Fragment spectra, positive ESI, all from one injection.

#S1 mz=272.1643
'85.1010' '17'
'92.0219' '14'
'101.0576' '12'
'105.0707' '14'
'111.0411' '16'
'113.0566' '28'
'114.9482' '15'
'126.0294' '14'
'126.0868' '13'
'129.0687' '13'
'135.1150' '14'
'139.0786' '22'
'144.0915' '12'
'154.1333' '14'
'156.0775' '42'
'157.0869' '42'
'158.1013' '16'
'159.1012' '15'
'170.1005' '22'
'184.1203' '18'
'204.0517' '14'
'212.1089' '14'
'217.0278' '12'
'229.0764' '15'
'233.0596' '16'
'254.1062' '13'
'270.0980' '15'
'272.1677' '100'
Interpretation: By mass alone: 105.0707 C8H9+, 85.1010 C6H13+. tR 282 s.

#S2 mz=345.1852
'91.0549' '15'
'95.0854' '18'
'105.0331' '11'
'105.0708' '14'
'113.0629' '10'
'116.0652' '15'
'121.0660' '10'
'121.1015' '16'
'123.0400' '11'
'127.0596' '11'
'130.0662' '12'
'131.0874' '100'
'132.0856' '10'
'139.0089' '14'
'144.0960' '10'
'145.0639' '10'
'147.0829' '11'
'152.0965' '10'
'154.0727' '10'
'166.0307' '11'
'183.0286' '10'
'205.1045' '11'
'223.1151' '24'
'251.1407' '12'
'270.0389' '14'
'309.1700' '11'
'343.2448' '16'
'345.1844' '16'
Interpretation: By mass alone: 130.0662 C9H8N+, 121.1015 C9H13+, 121.0660 C8H9O+, 105.0708 C8H9+, 95.0854 C7H11+, 91.0549 C7H7+. tR 319 s.

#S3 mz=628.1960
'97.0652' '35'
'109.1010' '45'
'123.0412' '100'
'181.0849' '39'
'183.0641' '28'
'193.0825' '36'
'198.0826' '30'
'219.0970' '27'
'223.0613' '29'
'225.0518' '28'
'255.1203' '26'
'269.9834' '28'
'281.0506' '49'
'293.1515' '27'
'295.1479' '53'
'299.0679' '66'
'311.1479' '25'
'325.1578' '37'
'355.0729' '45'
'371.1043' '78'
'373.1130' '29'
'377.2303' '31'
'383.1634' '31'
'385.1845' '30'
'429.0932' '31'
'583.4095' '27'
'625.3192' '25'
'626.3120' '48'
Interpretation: By mass alone: 109.1010 C8H13+, 97.0652 C6H9O+. tR 465 s.

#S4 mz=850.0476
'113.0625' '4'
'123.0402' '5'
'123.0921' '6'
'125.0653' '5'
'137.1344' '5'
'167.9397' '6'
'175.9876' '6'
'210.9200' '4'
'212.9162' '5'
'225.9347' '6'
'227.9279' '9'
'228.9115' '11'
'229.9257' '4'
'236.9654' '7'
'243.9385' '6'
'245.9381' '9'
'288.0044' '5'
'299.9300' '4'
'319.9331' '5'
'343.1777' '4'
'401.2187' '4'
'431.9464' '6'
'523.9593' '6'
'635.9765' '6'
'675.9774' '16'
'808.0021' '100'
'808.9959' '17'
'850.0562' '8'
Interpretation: Neutral losses: C3H6 to 808.0021. By mass alone: 123.0921 C7H11N2+. tR 594 s.

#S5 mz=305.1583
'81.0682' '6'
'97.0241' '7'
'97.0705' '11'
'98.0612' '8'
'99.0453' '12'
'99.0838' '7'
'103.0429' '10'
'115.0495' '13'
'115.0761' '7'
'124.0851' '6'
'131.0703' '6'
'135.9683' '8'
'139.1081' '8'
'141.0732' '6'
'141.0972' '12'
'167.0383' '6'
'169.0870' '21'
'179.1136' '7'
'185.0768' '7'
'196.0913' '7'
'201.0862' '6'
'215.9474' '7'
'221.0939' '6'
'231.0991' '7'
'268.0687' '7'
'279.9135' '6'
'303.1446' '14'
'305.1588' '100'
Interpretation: By mass alone: 115.0761 C6H11O2+, 115.0495 C4H7N2O2+, 98.0612 C5H8NO+. tR 597 s.

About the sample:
Organism or sample type: Eggerthella lenta
Mass spectrometer: maXis
Study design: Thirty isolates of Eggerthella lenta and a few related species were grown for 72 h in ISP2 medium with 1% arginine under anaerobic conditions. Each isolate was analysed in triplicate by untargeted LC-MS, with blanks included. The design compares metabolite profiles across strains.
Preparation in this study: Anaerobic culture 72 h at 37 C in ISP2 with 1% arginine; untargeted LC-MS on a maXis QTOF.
Sample: time: 72 h; setting: anaerobic, 37 C; medium: ISP2 with 1% arginine; method: maXis; strain: 326I6NA
Data set: UCSF E lenta cultures of 30 isolates
